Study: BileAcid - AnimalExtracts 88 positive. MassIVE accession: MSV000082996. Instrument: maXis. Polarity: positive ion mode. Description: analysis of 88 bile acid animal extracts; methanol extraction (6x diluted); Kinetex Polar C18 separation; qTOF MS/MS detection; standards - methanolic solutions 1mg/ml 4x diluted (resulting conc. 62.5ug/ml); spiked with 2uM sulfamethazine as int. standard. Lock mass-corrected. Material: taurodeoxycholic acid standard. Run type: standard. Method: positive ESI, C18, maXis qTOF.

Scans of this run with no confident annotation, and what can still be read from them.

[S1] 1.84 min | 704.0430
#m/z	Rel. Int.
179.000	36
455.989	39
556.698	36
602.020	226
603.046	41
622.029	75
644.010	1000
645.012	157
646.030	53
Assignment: No annotation.

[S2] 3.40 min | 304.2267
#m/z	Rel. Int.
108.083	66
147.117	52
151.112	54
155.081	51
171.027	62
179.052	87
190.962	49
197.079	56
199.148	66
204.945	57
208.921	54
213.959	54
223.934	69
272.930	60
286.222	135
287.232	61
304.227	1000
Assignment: Ion formula probably C19H30NO2+.

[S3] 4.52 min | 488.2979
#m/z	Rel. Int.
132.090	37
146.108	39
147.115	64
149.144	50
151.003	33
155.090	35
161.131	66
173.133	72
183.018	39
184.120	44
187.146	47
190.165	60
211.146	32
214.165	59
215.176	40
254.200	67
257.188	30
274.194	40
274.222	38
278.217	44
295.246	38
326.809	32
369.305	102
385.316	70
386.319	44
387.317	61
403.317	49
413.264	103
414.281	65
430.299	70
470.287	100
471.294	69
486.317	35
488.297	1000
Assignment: Ion formula C26H43NNaO6+; adduct and structure open.

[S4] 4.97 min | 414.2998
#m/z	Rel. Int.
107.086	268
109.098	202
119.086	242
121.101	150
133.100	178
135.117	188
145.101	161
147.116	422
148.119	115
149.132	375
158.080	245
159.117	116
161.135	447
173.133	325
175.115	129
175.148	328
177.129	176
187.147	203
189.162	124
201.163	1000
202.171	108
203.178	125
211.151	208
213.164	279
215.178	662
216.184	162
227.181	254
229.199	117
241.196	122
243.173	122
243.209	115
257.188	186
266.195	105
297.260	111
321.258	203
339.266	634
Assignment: Ion formula C26H40NO3+; adduct and structure open. May be an in-source fragment.

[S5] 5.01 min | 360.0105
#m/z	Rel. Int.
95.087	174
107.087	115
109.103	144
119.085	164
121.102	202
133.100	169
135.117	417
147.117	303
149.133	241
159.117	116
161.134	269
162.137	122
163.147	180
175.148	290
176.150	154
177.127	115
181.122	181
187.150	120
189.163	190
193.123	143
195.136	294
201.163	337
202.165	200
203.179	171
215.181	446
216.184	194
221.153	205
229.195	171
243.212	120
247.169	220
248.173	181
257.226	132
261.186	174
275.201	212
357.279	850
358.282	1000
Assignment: Small ions: 159.117 C12H15+, 149.133 C11H17+, 147.117 C11H15+, 135.117 C10H15+, 121.102 C9H13+, 119.085 C9H11+.

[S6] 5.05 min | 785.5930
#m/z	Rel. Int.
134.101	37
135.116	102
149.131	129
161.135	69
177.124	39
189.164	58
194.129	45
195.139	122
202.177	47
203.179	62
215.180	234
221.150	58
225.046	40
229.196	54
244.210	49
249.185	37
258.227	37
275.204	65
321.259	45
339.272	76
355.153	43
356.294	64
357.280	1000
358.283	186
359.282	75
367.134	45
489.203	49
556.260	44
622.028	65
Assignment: Ion formula C48H81O8+; adduct and structure open.

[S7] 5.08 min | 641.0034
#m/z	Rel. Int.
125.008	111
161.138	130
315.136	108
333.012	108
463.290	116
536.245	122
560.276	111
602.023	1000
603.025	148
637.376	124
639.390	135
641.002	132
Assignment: Formula candidates: C18H21Cl2N4NaO14P+ (44% of fragment height). The first would be C18H21Cl2N4O14P as [M+Na]+.

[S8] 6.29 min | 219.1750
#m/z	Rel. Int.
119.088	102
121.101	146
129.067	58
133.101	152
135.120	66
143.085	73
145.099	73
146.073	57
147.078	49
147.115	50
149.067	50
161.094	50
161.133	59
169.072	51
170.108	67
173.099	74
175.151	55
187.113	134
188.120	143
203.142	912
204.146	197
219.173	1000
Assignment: Small ions: 161.133 C12H17+, 133.101 C10H13+, 121.101 C9H13+.

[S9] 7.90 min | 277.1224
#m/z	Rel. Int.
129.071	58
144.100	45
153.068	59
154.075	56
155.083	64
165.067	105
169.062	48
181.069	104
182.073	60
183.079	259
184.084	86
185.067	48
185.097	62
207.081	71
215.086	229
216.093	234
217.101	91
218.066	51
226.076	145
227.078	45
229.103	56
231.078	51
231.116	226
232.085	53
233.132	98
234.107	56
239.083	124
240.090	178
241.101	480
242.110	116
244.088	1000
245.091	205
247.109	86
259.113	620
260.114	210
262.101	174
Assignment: C19H17O2+; most likely C19H16O2 as [M+H]+. No structure assigned.

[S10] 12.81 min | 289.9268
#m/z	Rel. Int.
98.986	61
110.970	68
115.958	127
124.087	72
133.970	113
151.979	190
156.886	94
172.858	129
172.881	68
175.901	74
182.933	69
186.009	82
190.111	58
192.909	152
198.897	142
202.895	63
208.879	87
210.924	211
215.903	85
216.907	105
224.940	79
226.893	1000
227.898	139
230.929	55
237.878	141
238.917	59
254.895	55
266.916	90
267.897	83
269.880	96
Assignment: Likely inorganic or metal-containing ion.
